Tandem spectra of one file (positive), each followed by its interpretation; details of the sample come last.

{"id": 1, "pepmass": 939.6221, "Mz": [133.085, 161.040, 176.085, 177.111, 197.099, 210.095, 219.118, 249.211, 283.208, 283.263, 284.268, 285.262, 309.193, 309.281, 327.288, 337.233, 339.235, 851.568, 895.607, 935.690, 937.650, 939.624], "abundance": [4, 2, 2, 4, 1, 2, 2, 2, 2, 24, 13, 2, 2, 3, 2, 2, 2, 1, 2, 4, 1, 100], "assignment": ["C6H13O3+", "", "", "C8H17O4+", "", "", "C17H15+", "", "", "C18H35O2+", "", "", "", "", "C20H39O3+", "C18H34NaO4+", "C16H35O7+", "", "", "", "", "C46H92NaO17+ (precursor)"]}
Call: Ion formula probably C46H92NaO17+. Confidence 0.60. Observed at 451 s.

{"id": 2, "pepmass": 846.6144, "Mz": [133.085, 177.110, 283.263, 284.266, 846.615], "abundance": [6, 3, 100, 16, 3], "assignment": ["C6H13O3+", "", "C18H35O2+", "", "C42H88NO15+ (precursor)"]}
Call: Likely CCCCCCCCCCCCCCCC(=O)OCCOCCOCCOCCOCCOCCOCCOCCOCCOCCOCCOCCOCCO or a close isomer (C42H84O15, [M+NH4]+). Likely class: Fatty Acyls. Confidence 0.73. Observed at 452 s.
Structure candidates for C42H84O15 [M+NH4]+, most likely first: CCCCCCCCCCCCCCCC(=O)OCCOCCOCCOCCOCCOCCOCCOCCOCCOCCOCCOCCOCCO (0.73); not listed (0.27)

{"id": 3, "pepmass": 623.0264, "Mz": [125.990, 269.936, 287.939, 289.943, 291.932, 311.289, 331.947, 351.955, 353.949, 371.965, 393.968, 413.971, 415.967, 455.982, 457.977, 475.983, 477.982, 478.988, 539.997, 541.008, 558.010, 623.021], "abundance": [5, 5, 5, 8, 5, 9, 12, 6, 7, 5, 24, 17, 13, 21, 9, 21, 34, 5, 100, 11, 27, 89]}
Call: Reads as inorganic or metal-containing ion. Confidence 0.80. Observed at 510 s.

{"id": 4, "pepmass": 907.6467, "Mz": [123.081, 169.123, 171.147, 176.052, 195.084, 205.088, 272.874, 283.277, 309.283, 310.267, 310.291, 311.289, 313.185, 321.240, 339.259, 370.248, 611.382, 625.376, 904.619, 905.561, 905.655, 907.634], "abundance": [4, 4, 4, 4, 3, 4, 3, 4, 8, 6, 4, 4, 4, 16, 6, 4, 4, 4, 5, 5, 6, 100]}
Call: Fragments with one fitting formula: 169.123 C10H17O2+, 123.081 C8H11O+. No formula scored well. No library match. Observed at 536 s.

{"id": 5, "pepmass": 765.6185, "Mz": [95.072, 95.085, 124.087, 164.922, 215.132, 236.090, 286.252, 313.273, 381.351, 382.354, 397.142, 495.160, 495.342, 555.304, 574.448, 599.389, 644.527, 751.540, 762.489, 763.461, 763.514, 763.555], "abundance": [4, 6, 5, 5, 6, 5, 5, 7, 100, 18, 4, 4, 5, 5, 5, 6, 5, 4, 5, 6, 6, 8], "assignment": ["", "C7H11+", "", "", "", "", "", "C19H37O3+", "", "", "", "", "", "", "", "", "", "", "", "", "", ""]}
Call: Tentatively CCCCCCCCCCCCCCCCCC(=O)OCCOCCOCCOCCOCCOC(=O)CCCCCCCCCCCCCCC or a related isomer (C44H86O8, [M+Na]+). This ion alone may not settle the call. Confidence 0.66. Observed at 561 s.

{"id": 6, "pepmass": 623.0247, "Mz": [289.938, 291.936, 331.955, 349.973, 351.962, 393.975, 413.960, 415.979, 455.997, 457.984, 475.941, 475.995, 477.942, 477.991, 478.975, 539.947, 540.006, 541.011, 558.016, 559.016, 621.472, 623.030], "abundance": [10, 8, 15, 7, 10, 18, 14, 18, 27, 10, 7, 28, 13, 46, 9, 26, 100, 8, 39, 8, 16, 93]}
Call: Reads as inorganic or metal-containing ion. This scan alone may not settle the call. Confidence 0.78. Observed at 568 s.

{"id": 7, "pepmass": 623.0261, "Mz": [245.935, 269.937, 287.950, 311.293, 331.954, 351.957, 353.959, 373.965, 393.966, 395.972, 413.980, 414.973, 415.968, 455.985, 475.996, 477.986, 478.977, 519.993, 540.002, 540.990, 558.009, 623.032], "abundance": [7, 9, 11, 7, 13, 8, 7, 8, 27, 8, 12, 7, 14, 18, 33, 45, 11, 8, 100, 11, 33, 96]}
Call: Reads as inorganic or metal-containing ion. This scan alone may not settle the call. Confidence 0.78. Observed at 572 s.

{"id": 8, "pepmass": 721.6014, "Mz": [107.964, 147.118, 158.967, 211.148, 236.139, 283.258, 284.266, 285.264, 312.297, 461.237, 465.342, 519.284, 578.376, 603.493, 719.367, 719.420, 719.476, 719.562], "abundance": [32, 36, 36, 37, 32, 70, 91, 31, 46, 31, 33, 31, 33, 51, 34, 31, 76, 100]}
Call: Ion formula probably C44H81O7+. This scan alone may not settle the call. Observed at 582 s.

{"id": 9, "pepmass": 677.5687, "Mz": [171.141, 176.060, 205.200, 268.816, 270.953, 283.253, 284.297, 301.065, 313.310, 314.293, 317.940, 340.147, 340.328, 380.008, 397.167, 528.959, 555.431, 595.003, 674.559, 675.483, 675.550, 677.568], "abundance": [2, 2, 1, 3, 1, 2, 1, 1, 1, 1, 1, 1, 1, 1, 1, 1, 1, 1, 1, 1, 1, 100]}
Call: Ion formula probably C42H77O6+. This scan alone may not settle the call. Observed at 605 s.

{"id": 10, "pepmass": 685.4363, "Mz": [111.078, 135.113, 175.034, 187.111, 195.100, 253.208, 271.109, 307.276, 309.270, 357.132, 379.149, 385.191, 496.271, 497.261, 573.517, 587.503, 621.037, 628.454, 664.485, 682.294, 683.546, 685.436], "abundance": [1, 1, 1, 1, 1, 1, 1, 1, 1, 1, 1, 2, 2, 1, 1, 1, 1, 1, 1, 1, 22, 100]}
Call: Ion formula probably C42H63NaO4P+. This ion alone may not settle the call. Observed at 613 s.

{"id": 11, "pepmass": 663.4532, "Mz": [137.059, 204.061, 308.101, 325.212, 327.085, 363.167, 379.282, 383.142, 439.197, 441.211, 495.263, 496.272, 497.267, 498.278, 551.328, 552.331, 607.390, 609.412, 622.028, 660.520, 661.512, 661.544], "abundance": [6, 5, 7, 7, 6, 7, 7, 11, 58, 6, 100, 42, 7, 6, 28, 24, 25, 6, 6, 6, 11, 18], "assignment": ["", "", "", "", "", "", "", "C22H24O4P+", "", "", "C30H40O4P+", "", "", "", "C34H48O4P+", "", "C38H56O4P+", "", "", "", "", ""]}
Call: Likely Tris(2,4-di-tert-butylphenyl)phosphate, CC(C)(C)c1ccc(OP(=O)(Oc2ccc(C(C)(C)C)cc2C(C)(C)C)Oc2ccc(C(C)(C)C)cc2C(C)(C)C)c(C(C)(C)C)c1 (C42H63O4P, [M+H]+). Confidence 0.79. Observed at 616 s.
Structure candidates for C42H63O4P [M+H]+, most likely first: Tris(2,4-di-tert-butylphenyl)phosphate, CC(C)(C)c1ccc(OP(=O)(Oc2ccc(C(C)(C)C)cc2C(C)(C)C)Oc2ccc(C(C)(C)C)cc2C(C)(C)C)c(C(C)(C)C)c1 (0.79); not listed (0.21)

{"id": 12, "pepmass": 537.5352, "Mz": [281.296, 282.279, 283.282, 299.305, 300.307, 537.534], "abundance": [13, 100, 19, 13, 3, 2], "assignment": ["C18H37N2+", "C18H36NO+", "", "C18H39N2O+", "", "C34H69N2O2+ (precursor)"]}
Call: Tentatively N-[2-(hexadecanoylamino)ethyl]hexadecanamide, CCCCCCCCCCCCCCCC(=O)NCCNC(=O)CCCCCCCCCCCCCCC or a related isomer (C34H68N2O2, [M+H]+). Likely class: Fatty Acyls. Confidence 0.68. Observed at 622 s.
Structure candidates for C34H68N2O2 [M+H]+, most likely first: N-[2-(hexadecanoylamino)ethyl]hexadecanamide, CCCCCCCCCCCCCCCC(=O)NCCNC(=O)CCCCCCCCCCCCCCC (0.68); not listed (0.32)

{"id": 13, "pepmass": 582.5928, "Mz": [281.294, 282.279, 283.282, 284.290, 299.305, 300.309, 310.307, 537.539, 538.534], "abundance": [26, 100, 21, 2, 36, 7, 3, 8, 4], "assignment": ["C18H37N2+", "C18H36NO+", "", "", "C18H39N2O+", "", "", "", ""]}
Call: Likely N-[2-(hexadecanoylamino)ethyl]octadecanamide, CCCCCCCCCCCCCCCCCC(=O)NCCNC(=O)CCCCCCCCCCCCCCC or a close isomer (C36H72N2O2, [M+NH4]+). Confidence 0.71. Observed at 623 s.
Structure candidates for C36H72N2O2 [M+NH4]+, most likely first: N-[2-(hexadecanoylamino)ethyl]octadecanamide, CCCCCCCCCCCCCCCCCC(=O)NCCNC(=O)CCCCCCCCCCCCCCC (0.71); not listed (0.29)

{"id": 14, "pepmass": 537.5354, "Mz": [281.295, 282.279, 283.282, 299.307, 300.310], "abundance": [14, 100, 17, 11, 3], "assignment": ["C18H37N2+", "C18H36NO+", "", "C18H39N2O+", ""]}
Call: Tentatively N-[2-(hexadecanoylamino)ethyl]hexadecanamide, CCCCCCCCCCCCCCCC(=O)NCCNC(=O)CCCCCCCCCCCCCCC or a related isomer (C34H68N2O2, [M+H]+). Confidence 0.68. Observed at 624 s.
Structure candidates for C34H68N2O2 [M+H]+, most likely first: N-[2-(hexadecanoylamino)ethyl]hexadecanamide, CCCCCCCCCCCCCCCC(=O)NCCNC(=O)CCCCCCCCCCCCCCC (0.68); not listed (0.32)

{"id": 15, "pepmass": 582.5931, "Mz": [254.250, 281.294, 282.280, 283.282, 299.305, 300.306, 537.540], "abundance": [3, 17, 100, 23, 29, 4, 5], "assignment": ["", "C18H37N2+", "C18H36NO+", "", "C18H39N2O+", "", ""]}
Call: Likely N-[2-(hexadecanoylamino)ethyl]octadecanamide, CCCCCCCCCCCCCCCCCC(=O)NCCNC(=O)CCCCCCCCCCCCCCC or a close isomer (C36H72N2O2, [M+NH4]+). Confidence 0.71. Observed at 625 s.
Structure candidates for C36H72N2O2 [M+NH4]+, most likely first: N-[2-(hexadecanoylamino)ethyl]octadecanamide, CCCCCCCCCCCCCCCCCC(=O)NCCNC(=O)CCCCCCCCCCCCCCC (0.71); not listed (0.29)

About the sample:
Organism: Actinomycetes
Data set: T ISH SEVEN STRAIN MODELLING
Repository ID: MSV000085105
